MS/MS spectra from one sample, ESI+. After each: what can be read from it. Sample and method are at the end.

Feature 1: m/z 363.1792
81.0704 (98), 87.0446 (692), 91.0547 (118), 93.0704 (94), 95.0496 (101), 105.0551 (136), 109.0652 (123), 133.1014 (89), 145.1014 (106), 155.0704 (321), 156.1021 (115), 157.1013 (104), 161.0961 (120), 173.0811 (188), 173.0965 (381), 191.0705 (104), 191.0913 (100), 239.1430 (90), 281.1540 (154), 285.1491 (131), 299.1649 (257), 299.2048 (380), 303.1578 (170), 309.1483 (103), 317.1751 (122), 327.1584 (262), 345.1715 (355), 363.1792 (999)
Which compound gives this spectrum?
Mass differences fit 2 H2O to 327.1584, CH2O2 to 317.1751, C2H4O2 to 303.1578, CH2O2 + H2O to 299.1649. Fragments with one fitting formula: 173.0811 C8H13O4+, 157.1013 C12H13+, 156.1021 C8H14NO2+, 155.0704 C8H11O3+, 145.1014 C11H13+, 133.1014 C10H13+, 109.0652 C7H9O+, 105.0551 C4H9O3+, 95.0496 C6H7O+, 93.0704 C7H9+, 91.0547 C7H7+, 87.0446 C4H7O2+, 81.0704 C6H9+. Often a marker: 91.0547 (benzyl or tropylium); isomers are possible. Retention time: 371 s.

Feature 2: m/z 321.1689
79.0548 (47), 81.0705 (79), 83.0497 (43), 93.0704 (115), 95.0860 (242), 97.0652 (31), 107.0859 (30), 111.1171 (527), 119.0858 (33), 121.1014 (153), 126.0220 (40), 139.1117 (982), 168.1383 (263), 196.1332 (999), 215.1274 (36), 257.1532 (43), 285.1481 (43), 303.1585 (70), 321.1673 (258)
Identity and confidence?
Composition C18H25O5+; not identified further. This scan alone may not settle the call. Retention time: 367 s.
Assigned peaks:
- m/z 79.0548 C6H7+
- m/z 81.0705 C6H9+
- m/z 83.0497 C5H7O+
- m/z 93.0704 C7H9+
- m/z 95.0860 C7H11+
- m/z 111.1171 C8H15+
- m/z 121.1014 C9H13+
- m/z 139.1117 C9H15O+
- m/z 257.1532 C17H21O2+ (loss of CH2O2 + H2O)
- m/z 285.1481 C18H21O3+ (loss of 2 H2O)
- m/z 303.1585 C18H23O4+ (loss of H2O)
- m/z 321.1673 C18H25O5+ precursor

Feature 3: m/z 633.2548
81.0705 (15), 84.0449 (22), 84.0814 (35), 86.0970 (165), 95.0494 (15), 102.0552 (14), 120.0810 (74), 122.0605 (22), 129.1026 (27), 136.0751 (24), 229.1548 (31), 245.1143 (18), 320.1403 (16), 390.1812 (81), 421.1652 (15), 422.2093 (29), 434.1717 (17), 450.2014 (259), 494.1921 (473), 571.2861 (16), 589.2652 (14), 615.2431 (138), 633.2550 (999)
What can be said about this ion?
Tentative composition C33H37N4O9+. Retention time: 373 s.
Assigned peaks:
- m/z 84.0449 C4H6NO+
- m/z 84.0814 C5H10N+
- m/z 86.0970 C5H12N+
- m/z 120.0810 C8H10N+
- m/z 122.0605 C7H8NO+
- m/z 129.1026 C6H13N2O+
- m/z 136.0751 C8H10NO+
- m/z 229.1548 C11H21N2O3+
- m/z 390.1812 C23H24N3O3+
- m/z 450.2014 C25H28N3O5+
- m/z 494.1921 C26H28N3O7+
- m/z 633.2550 C33H37N4O9+ precursor

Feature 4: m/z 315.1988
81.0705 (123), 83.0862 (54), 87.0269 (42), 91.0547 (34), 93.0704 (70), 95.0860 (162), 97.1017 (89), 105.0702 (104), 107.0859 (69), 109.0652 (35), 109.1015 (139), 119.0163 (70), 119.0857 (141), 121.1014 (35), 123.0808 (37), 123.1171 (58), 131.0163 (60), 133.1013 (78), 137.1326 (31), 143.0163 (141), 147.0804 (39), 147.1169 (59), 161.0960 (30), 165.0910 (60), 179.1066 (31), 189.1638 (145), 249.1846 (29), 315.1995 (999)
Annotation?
Tentative formulas, best first: C17H31O3S+ (100% of fragment height). Assuming C17H31O3S+: fragment formulas: 249.1846 C16H25O2+, 189.1638 C14H21+, 179.1066 C11H15O2+, 165.0910 C10H13O2+, 161.0960 C11H13O+, 147.1169 C11H15+, 147.0804 C10H11O+, 143.0163 C6H7O2S+, 137.1326 C10H17+, 133.1013 C10H13+, 131.0163 C5H7O2S+, 123.1171 C9H15+, 123.0808 C8H11O+, 121.1014 C9H13+, 119.0857 C9H11+, 119.0163 C4H7O2S+, 109.1015 C8H13+, 109.0652 C7H9O+, 107.0859 C8H11+, 105.0702 C8H9+, 97.1017 C7H13+, 95.0860 C7H11+, 93.0704 C7H9+, 91.0547 C7H7+, 87.0269 C4H7S+, 83.0862 C6H11+, 81.0705 C6H9+. Retention time: 361 s.

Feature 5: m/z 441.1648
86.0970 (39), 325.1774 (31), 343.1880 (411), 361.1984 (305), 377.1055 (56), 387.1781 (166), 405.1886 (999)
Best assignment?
C20H31ClNaO7+; most likely C20H31ClO7 as [M+Na]+. No structure assigned. Retention time: 355 s.
Assigned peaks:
- m/z 343.1880 C19H28NaO4+ (loss of CH3ClO3)
- m/z 361.1984 C19H30NaO5+ (loss of CHClO2)
- m/z 405.1886 C20H30NaO7+ (loss of HCl)

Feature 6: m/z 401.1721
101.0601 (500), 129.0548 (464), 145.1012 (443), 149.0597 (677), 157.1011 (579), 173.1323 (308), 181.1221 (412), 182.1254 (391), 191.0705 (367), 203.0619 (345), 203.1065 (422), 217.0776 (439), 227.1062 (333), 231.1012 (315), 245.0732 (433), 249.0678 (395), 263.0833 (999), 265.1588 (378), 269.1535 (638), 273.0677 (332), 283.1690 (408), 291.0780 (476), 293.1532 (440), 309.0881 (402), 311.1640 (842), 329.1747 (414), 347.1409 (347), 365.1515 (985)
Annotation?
Mass differences fit 2 H2O to 365.1515, 3 H2O to 347.1409. Fragments with one fitting formula: 173.1323 C13H17+, 157.1011 C12H13+, 145.1012 C11H13+, 129.0548 C6H9O3+, 101.0601 C5H9O2+. Retention time: 356 s.

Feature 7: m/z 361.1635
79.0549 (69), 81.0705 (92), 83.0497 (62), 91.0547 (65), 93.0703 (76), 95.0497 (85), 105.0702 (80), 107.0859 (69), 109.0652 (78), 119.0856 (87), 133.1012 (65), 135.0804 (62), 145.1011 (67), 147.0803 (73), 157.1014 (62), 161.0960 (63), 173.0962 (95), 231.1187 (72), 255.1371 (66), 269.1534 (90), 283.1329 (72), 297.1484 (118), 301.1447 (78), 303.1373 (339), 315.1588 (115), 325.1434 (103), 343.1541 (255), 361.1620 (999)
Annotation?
Mass differences fit H2O to 343.1541, 2 H2O to 325.1434, CH2O2 to 315.1588, CH2O2 + H2O to 297.1484. Fragments with one fitting formula: 157.1014 C12H13+, 145.1011 C11H13+, 135.0804 C9H11O+, 133.1012 C10H13+, 119.0856 C9H11+, 109.0652 C7H9O+, 107.0859 C8H11+, 105.0702 C8H9+, 95.0497 C6H7O+, 93.0703 C7H9+, 91.0547 C7H7+, 83.0497 C5H7O+, 81.0705 C6H9+. Often a marker: 91.0547 (benzyl or tropylium); isomers are possible. Retention time: 388 s.

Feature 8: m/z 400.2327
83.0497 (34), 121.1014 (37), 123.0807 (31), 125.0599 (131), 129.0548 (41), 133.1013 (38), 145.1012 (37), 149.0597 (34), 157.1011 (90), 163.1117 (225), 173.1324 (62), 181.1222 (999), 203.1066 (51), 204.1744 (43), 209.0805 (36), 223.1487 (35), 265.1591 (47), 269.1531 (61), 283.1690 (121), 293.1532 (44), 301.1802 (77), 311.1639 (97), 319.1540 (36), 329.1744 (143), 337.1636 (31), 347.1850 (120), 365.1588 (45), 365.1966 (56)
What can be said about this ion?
Tentative formulas, best first: C20H34NO7+ (93% of fragment height). If right, neutral C20H30O7, [M+NH4]+. Assuming C20H34NO7+: main product ions: 365.1966 C20H29O6+, 347.1850 C20H27O5+, 329.1744 C20H25O4+, 311.1639 C20H23O3+, 301.1802 C19H25O3+, 283.1690 C19H23O2+, 269.1531 C18H21O2+, 265.1591 C19H21O+, 204.1744 C14H22N+, 203.1066 C13H15O2+, 181.1222 C11H17O2+, 173.1324 C13H17+, 163.1117 C11H15O+, 157.1011 C12H13+, 129.0548 C6H9O3+, 125.0599 C7H9O2+. Retention time: 385 s.

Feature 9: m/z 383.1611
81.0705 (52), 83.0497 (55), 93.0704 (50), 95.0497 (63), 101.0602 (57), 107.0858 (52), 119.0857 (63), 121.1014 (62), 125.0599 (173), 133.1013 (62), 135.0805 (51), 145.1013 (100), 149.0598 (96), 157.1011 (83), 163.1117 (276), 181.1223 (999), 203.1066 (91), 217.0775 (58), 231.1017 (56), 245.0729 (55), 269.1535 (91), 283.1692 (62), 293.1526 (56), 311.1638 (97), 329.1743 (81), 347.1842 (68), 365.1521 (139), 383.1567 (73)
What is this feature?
Tentative composition C16H28N2NaO5S+. Another ion of the same compound would help confirm this. Retention time: 357 s.
Assigned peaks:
- m/z 81.0705 C6H9+
- m/z 83.0497 C5H7O+
- m/z 93.0704 C7H9+
- m/z 95.0497 C6H7O+
- m/z 101.0602 C5H9O2+
- m/z 107.0858 C8H11+
- m/z 119.0857 C9H11+
- m/z 121.1014 C9H13+
- m/z 125.0599 C7H9O2+
- m/z 133.1013 C10H13+
- m/z 135.0805 C9H11O+
- m/z 145.1013 C11H13+
- m/z 149.0598 C9H9O2+
- m/z 157.1011 C12H13+
- m/z 163.1117 C11H15O+
- m/z 181.1223 C11H17O2+
- m/z 203.1066 C13H15O2+
- m/z 217.0775 C10H14N2NaS+
- m/z 231.1017 C14H15O3+
- m/z 269.1535 C10H25N2O4S+
- m/z 293.1526 C12H25N2O4S+ (loss of C4H3NaO)
- m/z 311.1638 C12H27N2O5S+ (loss of C4HNa)
- m/z 365.1521 C16H26N2NaO4S+ (loss of H2O)

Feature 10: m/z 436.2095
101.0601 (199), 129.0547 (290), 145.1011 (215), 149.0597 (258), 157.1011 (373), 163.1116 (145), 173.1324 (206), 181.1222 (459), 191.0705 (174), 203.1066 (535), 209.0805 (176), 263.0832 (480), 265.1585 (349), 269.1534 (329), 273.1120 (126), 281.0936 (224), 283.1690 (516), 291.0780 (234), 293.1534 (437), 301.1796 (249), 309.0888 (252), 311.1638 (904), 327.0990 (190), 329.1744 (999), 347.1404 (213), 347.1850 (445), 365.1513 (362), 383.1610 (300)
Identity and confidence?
Probably not a sample metabolite as such: calcium adduct ion, CaC17H36N2O8+. Retention time: 357 s.

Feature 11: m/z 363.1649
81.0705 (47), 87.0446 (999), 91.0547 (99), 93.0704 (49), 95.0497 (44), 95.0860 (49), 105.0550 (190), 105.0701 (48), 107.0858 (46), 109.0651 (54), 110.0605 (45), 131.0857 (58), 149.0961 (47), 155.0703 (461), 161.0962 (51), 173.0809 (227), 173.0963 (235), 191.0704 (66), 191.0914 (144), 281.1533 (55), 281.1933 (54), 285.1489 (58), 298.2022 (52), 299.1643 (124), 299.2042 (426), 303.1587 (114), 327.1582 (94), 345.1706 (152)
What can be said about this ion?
[M+H]+ of C16H26O9; a weak lead is CC(O)CC(=O)OC(C)CC(=O)OC(C)CC(=O)OC(C)CC(=O)O or something close to it. Retention time: 367 s.
Assigned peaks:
- m/z 81.0705 C6H9+
- m/z 87.0446 C4H7O2+
- m/z 91.0547 C7H7+
- m/z 93.0704 C7H9+
- m/z 95.0497 C6H7O+
- m/z 95.0860 C7H11+
- m/z 105.0550 C4H9O3+
- m/z 105.0701 C8H9+
- m/z 107.0858 C8H11+
- m/z 109.0651 C7H9O+
- m/z 131.0857 C10H11+
- m/z 149.0961 C10H13O+
- m/z 155.0703 C8H11O3+
- m/z 161.0962 C11H13O+
- m/z 173.0809 C8H13O4+
- m/z 173.0963 C12H13O+
- m/z 191.0704 C11H11O3+
- m/z 191.0914 C8H15O5+
Ranked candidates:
- CC(O)CC(=O)OC(C)CC(=O)OC(C)CC(=O)OC(C)CC(=O)O as [M+H]+ (26%)
- CC(O)CC(=O)OCC(OC(=O)CC(C)O)C(CO)OC(=O)CC(C)O as [M+H-H2O]+ (4%)
- CC(O)CC(=O)OCC(O)C(COC(=O)CC(C)O)OC(=O)CC(C)O as [M+H-H2O]+ (4%)
- none of these (66%)

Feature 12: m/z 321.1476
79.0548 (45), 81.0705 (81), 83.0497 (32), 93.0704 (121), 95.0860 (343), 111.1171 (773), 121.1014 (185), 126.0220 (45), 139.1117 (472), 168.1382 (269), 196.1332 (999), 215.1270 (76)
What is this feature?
Tentative composition C13H25N2O5S+. Class: Carboxylic acids and derivatives. Retention time: 356 s.
Assigned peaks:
- m/z 79.0548 C6H7+
- m/z 81.0705 C6H9+
- m/z 93.0704 C7H9+
- m/z 95.0860 C7H11+
- m/z 111.1171 C8H15+
- m/z 121.1014 C9H13+
- m/z 126.0220 C2H8NO3S+
- m/z 139.1117 C9H15O+
- m/z 168.1382 C10H18NO+
- m/z 196.1332 C11H18NO2+
- m/z 215.1270 C11H19O4+
Ranked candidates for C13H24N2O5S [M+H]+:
- CCCCCCC=CC(=O)NCC(=O)NCCS(=O)(=O)O (in silico) (14%)
- none of these (86%)

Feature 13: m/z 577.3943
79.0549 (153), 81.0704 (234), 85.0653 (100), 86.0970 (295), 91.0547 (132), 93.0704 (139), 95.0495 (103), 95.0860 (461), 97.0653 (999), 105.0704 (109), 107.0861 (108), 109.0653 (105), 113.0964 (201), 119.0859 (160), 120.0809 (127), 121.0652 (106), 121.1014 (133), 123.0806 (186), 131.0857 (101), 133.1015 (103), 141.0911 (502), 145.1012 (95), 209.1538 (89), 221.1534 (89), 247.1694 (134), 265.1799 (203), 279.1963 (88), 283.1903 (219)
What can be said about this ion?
Fragments with one fitting formula: 145.1012 C11H13+, 141.0911 C8H13O2+, 133.1015 C10H13+, 131.0857 C10H11+, 123.0806 C8H11O+, 121.1014 C9H13+, 121.0652 C8H9O+, 120.0809 C8H10N+, 119.0859 C9H11+, 113.0964 C7H13O+, 109.0653 C7H9O+, 107.0861 C8H11+, 105.0704 C8H9+, 97.0653 C6H9O+, 95.0860 C7H11+, 95.0495 C6H7O+, 93.0704 C7H9+, 91.0547 C7H7+, 86.0970 C5H12N+, 85.0653 C5H9O+, 81.0704 C6H9+, 79.0549 C6H7+. Often a marker: 86.0970 (leucine or isoleucine immonium); isomers are possible. Retention time: 379 s.

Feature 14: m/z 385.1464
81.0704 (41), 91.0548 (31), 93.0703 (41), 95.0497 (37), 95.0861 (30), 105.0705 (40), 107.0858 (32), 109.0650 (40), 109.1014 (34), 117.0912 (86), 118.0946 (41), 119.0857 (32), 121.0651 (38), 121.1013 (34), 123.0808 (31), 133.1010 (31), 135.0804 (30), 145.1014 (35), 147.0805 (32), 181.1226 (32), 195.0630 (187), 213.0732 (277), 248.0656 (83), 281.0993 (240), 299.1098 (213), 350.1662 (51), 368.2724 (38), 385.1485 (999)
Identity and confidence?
Fragments with one fitting formula: 145.1014 C11H13+, 135.0804 C9H11O+, 133.1010 C10H13+, 123.0808 C8H11O+, 121.1013 C9H13+, 121.0651 C8H9O+, 119.0857 C9H11+, 117.0912 C6H13O2+, 109.1014 C8H13+, 109.0650 C7H9O+, 107.0858 C8H11+, 105.0705 C8H9+, 95.0861 C7H11+, 95.0497 C6H7O+, 93.0703 C7H9+, 91.0548 C7H7+, 81.0704 C6H9+. Retention time: 379 s.

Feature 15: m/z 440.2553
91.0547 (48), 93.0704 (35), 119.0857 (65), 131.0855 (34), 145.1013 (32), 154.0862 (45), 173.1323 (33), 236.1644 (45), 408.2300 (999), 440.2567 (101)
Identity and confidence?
Mass differences fit CH4O to 408.2300. Tentative formulas, best first: C23H39NO5P+ (93% of fragment height). If right, neutral C23H38NO5P, [M+H]+. Assuming C23H39NO5P+: main product ions: 408.2300 C22H35NO4P+, 236.1644 C14H22NO2+, 154.0862 C8H12NO2+, 119.0857 C9H11+, 91.0547 C7H7+. Retention time: 390 s.

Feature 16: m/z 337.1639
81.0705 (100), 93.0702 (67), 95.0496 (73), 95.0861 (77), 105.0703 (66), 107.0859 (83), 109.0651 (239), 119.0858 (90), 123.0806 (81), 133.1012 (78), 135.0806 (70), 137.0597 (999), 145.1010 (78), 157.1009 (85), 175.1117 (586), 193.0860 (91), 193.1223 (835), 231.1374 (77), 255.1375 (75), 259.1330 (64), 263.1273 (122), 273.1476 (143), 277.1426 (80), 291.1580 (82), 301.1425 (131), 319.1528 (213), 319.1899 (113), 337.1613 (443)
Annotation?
C18H25O6+; most likely C18H24O6 as [M+H]+. No structure assigned. Retention time: 381 s.
Assigned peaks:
- m/z 81.0705 C6H9+
- m/z 93.0702 C7H9+
- m/z 95.0496 C6H7O+
- m/z 95.0861 C7H11+
- m/z 105.0703 C8H9+
- m/z 107.0859 C8H11+
- m/z 109.0651 C7H9O+
- m/z 119.0858 C9H11+
- m/z 123.0806 C8H11O+
- m/z 133.1012 C10H13+
- m/z 135.0806 C9H11O+
- m/z 137.0597 C8H9O2+
- m/z 145.1010 C11H13+
- m/z 157.1009 C12H13+
- m/z 175.1117 C12H15O+
- m/z 193.0860 C11H13O3+
- m/z 193.1223 C12H17O2+
- m/z 231.1374 C15H19O2+
- m/z 255.1375 C17H19O2+ (loss of CH6O4)
- m/z 259.1330 C16H19O3+ (loss of C2H6O3)
- m/z 263.1273 C15H19O4+ (loss of C3H6O2)
- m/z 337.1613 C18H25O6+ precursor

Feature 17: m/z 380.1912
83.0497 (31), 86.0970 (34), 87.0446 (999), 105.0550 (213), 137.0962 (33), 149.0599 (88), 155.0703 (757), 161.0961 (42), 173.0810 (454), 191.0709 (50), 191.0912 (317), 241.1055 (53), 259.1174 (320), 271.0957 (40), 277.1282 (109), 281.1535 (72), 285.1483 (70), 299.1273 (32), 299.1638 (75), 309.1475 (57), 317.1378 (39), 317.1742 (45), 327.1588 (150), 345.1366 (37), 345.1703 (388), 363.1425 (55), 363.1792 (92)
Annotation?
[M+NH4]+ of C16H26O9; best candidate, uncertain: CC(O)CC(=O)OC(C)CC(=O)OC(C)CC(=O)OC(C)CC(=O)O. Class: Carboxylic acids and derivatives. Retention time: 374 s.
Assigned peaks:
- m/z 87.0446 C4H7O2+
- m/z 105.0550 C4H9O3+
- m/z 149.0599 C9H9O2+
- m/z 155.0703 C8H11O3+
- m/z 161.0961 C11H13O+
- m/z 173.0810 C8H13O4+
- m/z 191.0709 C11H11O3+
- m/z 191.0912 C8H15O5+
- m/z 259.1174 C12H19O6+
- m/z 277.1282 C12H21O7+
Ranked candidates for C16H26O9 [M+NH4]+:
- CC(O)CC(=O)OC(C)CC(=O)OC(C)CC(=O)OC(C)CC(=O)O (69%)
- none of these (31%)

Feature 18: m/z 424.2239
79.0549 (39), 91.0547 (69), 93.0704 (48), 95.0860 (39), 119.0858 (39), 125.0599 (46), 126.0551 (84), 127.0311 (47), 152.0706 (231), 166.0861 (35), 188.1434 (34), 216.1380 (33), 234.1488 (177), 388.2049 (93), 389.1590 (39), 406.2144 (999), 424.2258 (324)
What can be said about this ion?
C23H35ClNO4+; most likely C23H34ClNO4 as [M+H]+. No structure assigned. Retention time: 368 s.
Assigned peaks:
- m/z 91.0547 C7H7+
- m/z 93.0704 C7H9+
- m/z 125.0599 C7H9O2+
- m/z 126.0551 C6H8NO2+
- m/z 127.0311 C7H8Cl+
- m/z 152.0706 C8H10NO2+
- m/z 234.1488 C14H20NO2+
- m/z 388.2049 C23H31ClNO2+ (loss of 2 H2O)
- m/z 406.2144 C23H33ClNO3+ (loss of H2O)
- m/z 424.2258 C23H35ClNO4+ precursor

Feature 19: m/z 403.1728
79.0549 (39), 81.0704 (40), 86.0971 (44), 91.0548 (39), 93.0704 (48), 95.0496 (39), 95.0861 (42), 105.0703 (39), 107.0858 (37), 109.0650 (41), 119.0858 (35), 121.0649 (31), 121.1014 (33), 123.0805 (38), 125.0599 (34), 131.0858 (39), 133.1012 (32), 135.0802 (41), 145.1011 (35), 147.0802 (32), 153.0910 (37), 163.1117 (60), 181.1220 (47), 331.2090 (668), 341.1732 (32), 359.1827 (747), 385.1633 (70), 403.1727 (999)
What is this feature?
C20H28NaO7+; most likely C20H28O7 as [M+Na]+. No structure assigned. Retention time: 381 s.
Assigned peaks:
- m/z 79.0549 C6H7+
- m/z 81.0704 C6H9+
- m/z 91.0548 C7H7+
- m/z 93.0704 C7H9+
- m/z 95.0496 C6H7O+
- m/z 95.0861 C7H11+
- m/z 105.0703 C8H9+
- m/z 107.0858 C8H11+
- m/z 109.0650 C7H9O+
- m/z 119.0858 C9H11+
- m/z 121.0649 C8H9O+
- m/z 121.1014 C9H13+
- m/z 123.0805 C8H11O+
- m/z 125.0599 C7H9O2+
- m/z 131.0858 C10H11+
- m/z 133.1012 C10H13+
- m/z 135.0802 C9H11O+
- m/z 145.1011 C11H13+
- m/z 147.0802 C10H11O+
- m/z 153.0910 C9H13O2+
- m/z 163.1117 C11H15O+
- m/z 181.1220 C11H17O2+
- m/z 341.1732 C19H26NaO4+ (loss of CH2O3)
- m/z 359.1827 C19H28NaO5+ (loss of CO2)
- m/z 385.1633 C20H26NaO6+ (loss of H2O)
- m/z 403.1727 C20H28NaO7+ precursor

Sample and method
Source given for the study: environmental samples
Instrument: Q Exactive
Extract: PPL solid-phase extraction
Material: seawater dissolved organic matter
Method: positive mode
Title: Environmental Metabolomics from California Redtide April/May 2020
